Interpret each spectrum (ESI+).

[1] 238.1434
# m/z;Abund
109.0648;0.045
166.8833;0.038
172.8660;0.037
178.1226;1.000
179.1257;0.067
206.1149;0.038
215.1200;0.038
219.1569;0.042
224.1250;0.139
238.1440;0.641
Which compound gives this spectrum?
Ion formula probably C13H20NO3+. Confidence 0.73. tR 279 s.
Peak assignments: 109.0648 C7H9O+; 178.1226 C11H16NO+ (C2H4O2 lost); 238.1440 C13H20NO3+ (precursor)

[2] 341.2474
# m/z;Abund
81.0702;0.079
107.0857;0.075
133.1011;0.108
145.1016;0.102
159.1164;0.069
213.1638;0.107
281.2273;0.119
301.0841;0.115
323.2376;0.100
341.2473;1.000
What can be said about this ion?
C23H33O2+; most likely C23H36O4 as [M+H-2H2O]+. No structure assigned. Class: Steroids and steroid derivatives. Confidence 0.89. tR 275 s.
Ranked candidates for C23H36O4 [M+H-2H2O]+: CC(CC(=O)O)C1CCC2C3C=CC4CC(O)CCC4(C)C3CC(O)C12C, p=0.08; CC(CC(=O)O)C1C=CC2C3C(O)CC4CC(O)CCC4(C)C3CCC12C (in silico), p=0.05; other, p=0.87
Peak assignments: 81.0702 C6H9+; 107.0857 C8H11+; 133.1011 C10H13+; 145.1016 C11H13+; 159.1164 C12H15+; 213.1638 C16H21+; 281.2273 C21H29+ (C2H4O2 lost); 323.2376 C23H31O+ (H2O lost); 341.2473 C23H33O2+ (precursor)

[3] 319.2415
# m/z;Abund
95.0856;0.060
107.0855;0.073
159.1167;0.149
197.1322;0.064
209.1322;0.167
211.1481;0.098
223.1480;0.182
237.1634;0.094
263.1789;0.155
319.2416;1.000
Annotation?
Ion formula probably C24H31+. Confidence 0.77. tR 270 s.
Peak assignments: 95.0856 C7H11+; 107.0855 C8H11+; 159.1167 C12H15+; 197.1322 C15H17+; 209.1322 C16H17+; 211.1481 C16H19+; 223.1480 C17H19+ (C7H12 lost); 237.1634 C18H21+ (C6H10 lost); 263.1789 C20H23+ (C4H8 lost); 319.2416 C24H31+ (precursor)

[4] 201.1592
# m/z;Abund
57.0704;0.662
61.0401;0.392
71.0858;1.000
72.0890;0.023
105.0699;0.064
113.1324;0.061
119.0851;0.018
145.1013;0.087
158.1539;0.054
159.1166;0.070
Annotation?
C10H21N2O2+; most likely C10H20N2O2 as [M+H]+. No structure assigned. Confidence 0.88. tR 272 s.
Peak assignments: 57.0704 C4H9+; 71.0858 C5H11+; 105.0699 C8H9+ (C2H12N2O2 lost); 113.1324 C8H17+ (C2H4N2O2 lost); 158.1539 C9H20NO+ (HNCO lost)

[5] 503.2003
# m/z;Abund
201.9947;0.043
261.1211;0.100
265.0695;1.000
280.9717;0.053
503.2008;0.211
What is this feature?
Ion formula probably C24H28N6NaO5+. Confidence 0.64. tR 283 s.
Peak assignments: 261.1211 C12H18N2NaO3+; 265.0695 C12H10N4NaO2+; 503.2008 C24H28N6NaO5+ (precursor)

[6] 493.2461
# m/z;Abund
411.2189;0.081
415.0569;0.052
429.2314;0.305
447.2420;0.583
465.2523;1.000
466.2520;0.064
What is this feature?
Losses from the precursor: CO to 465.2523, CH2O2 to 447.2420, CH2O2 + H2O to 429.2314. Candidate ion formulas, none certain: C23H41O9S+, score 0.20; C32H33N2O3+, score 0.12. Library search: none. tR 282 s.

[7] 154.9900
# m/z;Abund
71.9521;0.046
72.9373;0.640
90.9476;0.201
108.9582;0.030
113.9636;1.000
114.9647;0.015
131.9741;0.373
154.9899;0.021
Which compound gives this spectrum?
Likely inorganic or metal-containing ion. Confidence 0.80. tR 275 s.

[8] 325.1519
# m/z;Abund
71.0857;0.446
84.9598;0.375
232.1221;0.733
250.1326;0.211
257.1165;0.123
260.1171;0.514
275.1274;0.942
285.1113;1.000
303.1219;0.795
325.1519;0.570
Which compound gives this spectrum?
Ion formula C17H22N2NaO3+; adduct and structure open. Another ion of the same compound would help confirm this. tR 274 s.

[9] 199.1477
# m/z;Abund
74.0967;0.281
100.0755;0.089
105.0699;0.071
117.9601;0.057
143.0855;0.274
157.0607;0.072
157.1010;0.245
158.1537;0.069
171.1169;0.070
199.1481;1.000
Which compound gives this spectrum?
Ion formula probably C15H19+. Possibly formed in the source. Confidence 0.64. tR 282 s.
Peak assignments: 105.0699 C8H9+ (C7H10 lost); 143.0855 C11H11+ (C4H8 lost); 157.1010 C12H13+ (C3H6 lost); 171.1169 C13H15+ (C2H4 lost); 199.1481 C15H19+ (precursor)

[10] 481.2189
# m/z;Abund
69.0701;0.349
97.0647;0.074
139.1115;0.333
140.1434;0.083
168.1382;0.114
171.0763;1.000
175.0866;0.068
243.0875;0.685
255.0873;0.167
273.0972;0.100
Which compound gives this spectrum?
Low-mass fragments fit 171.0763 C7H11N2O3+, 168.1382 C10H18NO+, 140.1434 C9H18N+, 139.1115 C9H15O+, 97.0647 C6H9O+, 69.0701 C5H9+. Candidate ion formulas, none certain: C24H29N6O5+, score 0.23. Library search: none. tR 281 s.

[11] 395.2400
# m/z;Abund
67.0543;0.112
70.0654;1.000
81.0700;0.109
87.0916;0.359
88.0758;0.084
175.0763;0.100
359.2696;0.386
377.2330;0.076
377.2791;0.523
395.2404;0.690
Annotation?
Low-mass fragments fit 88.0758 C4H10NO+, 87.0916 C4H11N2+, 81.0700 C6H9+, 70.0654 C4H8N+, 67.0543 C5H7+. Commonly read as 70.0654 (proline immonium), though other structures fit. Formula: undetermined. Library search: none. tR 270 s.

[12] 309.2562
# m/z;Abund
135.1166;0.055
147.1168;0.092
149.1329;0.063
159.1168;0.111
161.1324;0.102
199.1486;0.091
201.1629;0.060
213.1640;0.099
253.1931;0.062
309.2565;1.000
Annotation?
Ion formula probably C23H33+. Another ion of the same compound would help confirm this. Confidence 0.84. tR 271 s.
Peak assignments: 135.1166 C10H15+; 147.1168 C11H15+; 149.1329 C11H17+; 159.1168 C12H15+; 161.1324 C12H17+; 199.1486 C15H19+; 201.1629 C15H21+; 213.1640 C16H21+ (C7H12 lost); 309.2565 C23H33+ (precursor)

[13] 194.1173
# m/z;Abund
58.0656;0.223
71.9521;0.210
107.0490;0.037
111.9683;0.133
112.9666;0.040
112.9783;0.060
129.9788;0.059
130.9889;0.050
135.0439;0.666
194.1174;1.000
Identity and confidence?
C11H16NO2+; most likely C11H16NO2 as [M]+. No structure assigned. Confidence 0.81. tR 280 s.
Ranked candidates for C11H16NO2 [M]+: (4-carboxyphenyl)methyl-trimethylazanium, C[N+](C)(C)Cc1ccc(C(=O)O)cc1, p=0.48; (3-carboxyphenyl)methyl-trimethylazanium, C[N+](C)(C)Cc1cccc(C(=O)O)c1, p=0.03; other, p=0.49
Peak assignments: 58.0656 C3H8N+; 107.0490 C7H7O+ (C4H9NO lost); 135.0439 C8H7O2+ (C3H9N lost); 194.1174 C11H16NO2+ (precursor)

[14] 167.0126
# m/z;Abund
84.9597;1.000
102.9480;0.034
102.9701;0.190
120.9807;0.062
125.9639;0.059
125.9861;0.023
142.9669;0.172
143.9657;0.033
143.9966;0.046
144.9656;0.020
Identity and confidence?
Likely inorganic or metal-containing ion. Confidence 0.80. tR 279 s.

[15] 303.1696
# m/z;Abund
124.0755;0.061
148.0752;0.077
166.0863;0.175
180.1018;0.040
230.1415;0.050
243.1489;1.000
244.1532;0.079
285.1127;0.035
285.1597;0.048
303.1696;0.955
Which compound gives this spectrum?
[M+H]+ of C17H22N2O3; a weak lead is CCC1=C(C)C(=O)NC1=Cc1[nH]c(C)c(CCC(=O)O)c1C or something close to it. Class: Tetrapyrroles and derivatives. Confidence 0.52. tR 273 s.
Ranked candidates for C17H22N2O3 [M+H]+: CCC1=C(C)C(=O)NC1=Cc1[nH]c(C)c(CCC(=O)O)c1C, p=0.29; CCC1=C(CC)C(=Cc2[nH]cc(CCC(=O)O)c2C)NC1=O, p=0.05; CCC1=C(C)C(=O)NC1=Cc1cc(C)c(CCCC(=O)O)[nH]1, p=0.04; other, p=0.62
Peak assignments: 124.0755 C7H10NO+; 148.0752 C9H10NO+; 166.0863 C9H12NO2+; 180.1018 C10H14NO2+; 243.1489 C15H19N2O+ (C2H4O2 lost); 285.1597 C17H21N2O2+ (H2O lost); 303.1696 C17H23N2O3+ (precursor)

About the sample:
Source: Rattus
Mass spectrometer: Q Exactive
Preparation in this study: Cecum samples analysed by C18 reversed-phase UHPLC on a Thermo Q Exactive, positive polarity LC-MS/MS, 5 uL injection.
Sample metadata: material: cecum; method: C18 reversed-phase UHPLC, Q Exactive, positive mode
Dataset: SEED - Rat Cecum
Accession: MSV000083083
